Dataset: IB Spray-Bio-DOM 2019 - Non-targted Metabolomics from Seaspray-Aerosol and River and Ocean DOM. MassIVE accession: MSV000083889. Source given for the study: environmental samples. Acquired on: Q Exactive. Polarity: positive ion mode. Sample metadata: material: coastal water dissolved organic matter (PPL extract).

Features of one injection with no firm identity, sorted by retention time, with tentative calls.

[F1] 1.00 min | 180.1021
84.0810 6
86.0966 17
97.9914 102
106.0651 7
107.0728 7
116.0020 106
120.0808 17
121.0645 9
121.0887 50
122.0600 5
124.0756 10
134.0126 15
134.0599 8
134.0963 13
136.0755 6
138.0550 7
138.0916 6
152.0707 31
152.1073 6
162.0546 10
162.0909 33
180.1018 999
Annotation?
Best ion formula, uncertain: C10H14NO2+.

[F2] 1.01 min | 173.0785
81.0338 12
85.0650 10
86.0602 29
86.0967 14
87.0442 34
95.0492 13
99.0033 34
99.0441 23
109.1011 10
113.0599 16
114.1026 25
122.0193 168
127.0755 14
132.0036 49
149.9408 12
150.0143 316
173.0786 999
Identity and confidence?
Best ion formula, uncertain: C6H14NaO4+.

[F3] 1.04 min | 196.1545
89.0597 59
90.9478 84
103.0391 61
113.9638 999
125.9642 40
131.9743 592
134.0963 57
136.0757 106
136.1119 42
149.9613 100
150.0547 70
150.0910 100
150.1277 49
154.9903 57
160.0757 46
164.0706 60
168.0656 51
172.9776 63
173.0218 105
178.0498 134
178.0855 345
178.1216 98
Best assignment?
Best ion formula, uncertain: C8H22NO4+. This ion alone may not settle the call.

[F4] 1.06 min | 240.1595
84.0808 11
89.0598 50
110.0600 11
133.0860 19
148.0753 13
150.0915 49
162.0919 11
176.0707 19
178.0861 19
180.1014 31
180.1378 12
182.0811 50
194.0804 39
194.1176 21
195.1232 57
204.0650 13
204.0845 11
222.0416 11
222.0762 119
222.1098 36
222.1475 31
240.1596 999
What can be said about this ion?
Best ion formula, uncertain: C13H22NO3+.

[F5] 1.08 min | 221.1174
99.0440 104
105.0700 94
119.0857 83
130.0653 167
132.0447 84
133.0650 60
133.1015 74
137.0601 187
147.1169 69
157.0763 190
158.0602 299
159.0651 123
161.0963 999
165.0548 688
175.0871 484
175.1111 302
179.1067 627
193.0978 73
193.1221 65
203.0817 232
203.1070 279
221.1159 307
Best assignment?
Best ion formula, uncertain: C13H17O3+.
Peak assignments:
- m/z 99.0440 C5H7O2+
- m/z 105.0700 C8H9+
- m/z 119.0857 C9H11+
- m/z 133.0650 C9H9O+ loss of C4H8O2
- m/z 133.1015 C10H13+ loss of C3H4O3
- m/z 137.0601 C8H9O2+ loss of C5H8O
- m/z 147.1169 C11H15+ loss of C2H2O3
- m/z 161.0963 C11H13O+ loss of C2H4O2
- m/z 165.0548 C9H9O3+ loss of C4H8
- m/z 175.1111 C12H15O+ loss of CH2O2
- m/z 179.1067 C11H15O2+ loss of C2H2O
- m/z 193.1221 C12H17O2+ loss of CO
- m/z 203.1070 C13H15O2+ loss of H2O
- m/z 221.1159 C13H17O3+ precursor

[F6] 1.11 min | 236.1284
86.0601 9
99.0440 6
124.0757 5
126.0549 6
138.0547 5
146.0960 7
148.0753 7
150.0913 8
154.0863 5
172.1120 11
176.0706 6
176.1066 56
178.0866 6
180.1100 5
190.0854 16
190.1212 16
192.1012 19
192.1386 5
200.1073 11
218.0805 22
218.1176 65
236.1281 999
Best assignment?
C13H18NO3+; most likely C13H17NO3 as [M+H]+. No structure assigned.
Candidates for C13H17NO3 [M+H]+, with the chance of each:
- Virosine B, O=C1C=C2CC3C(O)CC2(O1)C1CCCCN31 (16%)
- O=C1C=C2CC(O)C3CC2(O1)C1CCCCN31 (4%)
- O=C1C=C2C(O)CC3CC2(O1)C1CCCCN31 (3%)
- something else (77%)
Peak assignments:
- m/z 86.0601 C4H8NO+
- m/z 99.0440 C5H7O2+
- m/z 124.0757 C7H10NO+
- m/z 126.0549 C6H8NO2+
- m/z 138.0547 C7H8NO2+ loss of C6H10O
- m/z 146.0960 C10H12N+ loss of C3H6O3
- m/z 148.0753 C9H10NO+ loss of C4H8O2
- m/z 150.0913 C9H12NO+ loss of C4H6O2
- m/z 154.0863 C8H12NO2+ loss of C5H6O
- m/z 172.1120 C12H14N+ loss of CH2O2 + H2O
- m/z 176.0706 C10H10NO2+ loss of C3H8O
- m/z 176.1066 C11H14NO+ loss of C2H4O2
- m/z 178.0866 C10H12NO2+ loss of C3H6O
- m/z 190.0854 C11H12NO2+ loss of C2H6O
- m/z 192.1012 C11H14NO2+ loss of C2H4O
- m/z 192.1386 C12H18NO+ loss of CO2
- m/z 200.1073 C13H14NO+ loss of 2 H2O
- m/z 218.1176 C13H16NO2+ loss of H2O
- m/z 236.1281 C13H18NO3+ precursor

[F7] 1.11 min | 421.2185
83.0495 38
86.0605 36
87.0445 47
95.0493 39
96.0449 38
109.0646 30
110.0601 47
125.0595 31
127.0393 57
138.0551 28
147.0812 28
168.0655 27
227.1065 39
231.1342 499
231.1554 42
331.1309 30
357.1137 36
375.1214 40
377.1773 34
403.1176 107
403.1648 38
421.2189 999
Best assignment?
Small ions: 168.0655 C8H10NO3+, 138.0551 C7H8NO2+, 127.0393 C6H7O3+, 125.0595 C7H9O2+, 110.0601 C6H8NO+, 109.0646 C7H9O+, 96.0449 C5H6NO+, 95.0493 C6H7O+, 87.0445 C4H7O2+, 86.0605 C4H8NO+, 83.0495 C5H7O+. Candidate ion formulas, none certain: C18H33N2O9+, score 0.15.

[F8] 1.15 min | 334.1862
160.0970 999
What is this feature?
Best ion formula, uncertain: C15H28NO7+. This ion alone may not settle the call.
Peak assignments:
- m/z 160.0970 C7H14NO3+
